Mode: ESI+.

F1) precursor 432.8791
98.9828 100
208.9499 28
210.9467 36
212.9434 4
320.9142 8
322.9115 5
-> Reads as inorganic or metal-containing ion. Eluted at 81.2 min.

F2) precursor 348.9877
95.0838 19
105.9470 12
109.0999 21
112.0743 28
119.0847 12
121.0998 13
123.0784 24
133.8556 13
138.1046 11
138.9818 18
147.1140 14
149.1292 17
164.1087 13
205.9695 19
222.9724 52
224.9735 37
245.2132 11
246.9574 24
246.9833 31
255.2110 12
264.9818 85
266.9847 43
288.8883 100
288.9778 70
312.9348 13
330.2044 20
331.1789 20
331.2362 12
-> Reads as inorganic or metal-containing ion. Eluted at 81.2 min.

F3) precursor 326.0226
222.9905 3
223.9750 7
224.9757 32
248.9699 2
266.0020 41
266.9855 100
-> Reads as inorganic or metal-containing ion. Eluted at 81.4 min.

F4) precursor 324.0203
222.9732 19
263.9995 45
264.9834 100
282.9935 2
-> Precursor loses C2H4O2 to 263.9995. Candidate ion formulas, none certain: C9H10NO12+, score 0.69; C10H14NO7S2+, score 0.17. The first would be C9H9NO12 as [M+H]+. Assuming C9H10NO12+: main product ions: 264.9834 C7H5O11+, 263.9995 C7H6NO10+, 222.9732 C5H3O10+. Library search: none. Eluted at 81.7 min.

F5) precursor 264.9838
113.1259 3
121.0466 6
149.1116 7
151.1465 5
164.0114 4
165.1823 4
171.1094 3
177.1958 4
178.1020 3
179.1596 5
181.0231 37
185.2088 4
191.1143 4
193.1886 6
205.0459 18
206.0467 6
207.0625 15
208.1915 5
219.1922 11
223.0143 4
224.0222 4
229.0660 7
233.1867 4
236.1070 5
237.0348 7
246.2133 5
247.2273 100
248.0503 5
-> Reads as inorganic or metal-containing ion. This scan alone may not settle the call. Eluted at 81.8 min.

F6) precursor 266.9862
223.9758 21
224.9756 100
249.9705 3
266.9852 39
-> Reads as inorganic or metal-containing ion. Eluted at 81.9 min.

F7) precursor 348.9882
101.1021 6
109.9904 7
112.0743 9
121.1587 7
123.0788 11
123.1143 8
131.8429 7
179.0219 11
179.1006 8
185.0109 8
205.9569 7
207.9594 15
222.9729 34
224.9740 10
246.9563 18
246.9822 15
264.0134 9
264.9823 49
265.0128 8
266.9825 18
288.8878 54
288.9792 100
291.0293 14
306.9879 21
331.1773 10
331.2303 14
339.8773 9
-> Reads as inorganic or metal-containing ion. Eluted at 82.2 min.

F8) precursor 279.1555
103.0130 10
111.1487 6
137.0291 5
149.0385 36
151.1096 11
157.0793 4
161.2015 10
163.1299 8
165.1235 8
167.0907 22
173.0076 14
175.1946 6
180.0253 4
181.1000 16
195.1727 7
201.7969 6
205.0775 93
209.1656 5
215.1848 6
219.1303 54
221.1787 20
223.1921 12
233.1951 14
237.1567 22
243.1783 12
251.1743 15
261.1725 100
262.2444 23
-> Precursor loses HCl to 243.1783. Small ions: 165.1235 C6H17N2O3+. Formula: undetermined. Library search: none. Eluted at 82.4 min.

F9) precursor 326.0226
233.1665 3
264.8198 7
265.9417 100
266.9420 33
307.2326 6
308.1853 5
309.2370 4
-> Reads as inorganic or metal-containing ion. This scan alone may not settle the call. Eluted at 82.5 min.

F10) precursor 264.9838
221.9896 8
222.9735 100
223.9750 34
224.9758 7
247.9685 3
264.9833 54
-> Reads as inorganic or metal-containing ion. Eluted at 82.8 min.

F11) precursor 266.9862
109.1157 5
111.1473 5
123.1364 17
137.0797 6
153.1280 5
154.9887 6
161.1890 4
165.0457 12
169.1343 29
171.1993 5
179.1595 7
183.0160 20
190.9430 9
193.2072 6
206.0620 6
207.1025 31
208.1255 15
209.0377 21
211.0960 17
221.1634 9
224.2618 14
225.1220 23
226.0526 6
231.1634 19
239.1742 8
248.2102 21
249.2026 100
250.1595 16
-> Reads as inorganic or metal-containing ion. This scan alone may not settle the call. Eluted at 83.0 min.

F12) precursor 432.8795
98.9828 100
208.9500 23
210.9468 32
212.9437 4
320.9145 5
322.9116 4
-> Reads as inorganic or metal-containing ion. Eluted at 83.2 min.

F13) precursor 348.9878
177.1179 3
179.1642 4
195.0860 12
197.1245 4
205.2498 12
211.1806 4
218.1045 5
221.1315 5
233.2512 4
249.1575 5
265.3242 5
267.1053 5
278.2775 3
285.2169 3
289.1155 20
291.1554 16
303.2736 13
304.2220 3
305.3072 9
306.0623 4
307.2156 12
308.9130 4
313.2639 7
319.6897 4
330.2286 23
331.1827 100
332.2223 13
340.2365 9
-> Reads as inorganic or metal-containing ion. This scan alone may not settle the call. Eluted at 83.3 min.

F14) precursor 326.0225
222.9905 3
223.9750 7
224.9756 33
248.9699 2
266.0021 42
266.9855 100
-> Reads as inorganic or metal-containing ion. Eluted at 83.5 min.

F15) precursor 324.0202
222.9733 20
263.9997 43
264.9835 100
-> Precursor loses C2H4O2 to 263.9997. Candidate ion formulas, none certain: C9H10NO12+, score 0.74; C10H14NO7S2+, score 0.12. The first would be C9H9NO12 as [M+H]+. Assuming C9H10NO12+: fragment formulas: 264.9835 C7H5O11+, 263.9997 C7H6NO10+, 222.9733 C5H3O10+. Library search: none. Eluted at 83.7 min.

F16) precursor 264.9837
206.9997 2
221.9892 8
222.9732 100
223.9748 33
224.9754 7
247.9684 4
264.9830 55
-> Reads as inorganic or metal-containing ion. Eluted at 83.9 min.

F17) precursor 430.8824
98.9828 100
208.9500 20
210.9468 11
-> Reads as inorganic or metal-containing ion. Eluted at 83.9 min.

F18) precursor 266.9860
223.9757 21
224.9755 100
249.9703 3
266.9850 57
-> Reads as inorganic or metal-containing ion. Eluted at 84.0 min.

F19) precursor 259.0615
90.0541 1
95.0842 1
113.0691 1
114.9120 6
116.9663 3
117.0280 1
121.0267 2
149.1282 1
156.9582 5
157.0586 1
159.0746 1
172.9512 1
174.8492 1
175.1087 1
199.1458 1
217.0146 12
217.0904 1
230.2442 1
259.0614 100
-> Precursor loses C3H6 to 217.0146. Formula: undetermined. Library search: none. Eluted at 84.1 min.

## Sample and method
Organism: Homo sapiens
Acquired on: LTQ Orbitrap Velos
Run details: time: 48 h; treatment: pandemic H1N1 influenza virus (Cal04); method: lipidomics LC-MS/MS, positive mode, C18 column, LTQ Orbitrap Velos; strain: Calu-3; material: cultured lung cells, lipid extract; extract: MPLEx chloroform/methanol, organic phase (lipids)
Data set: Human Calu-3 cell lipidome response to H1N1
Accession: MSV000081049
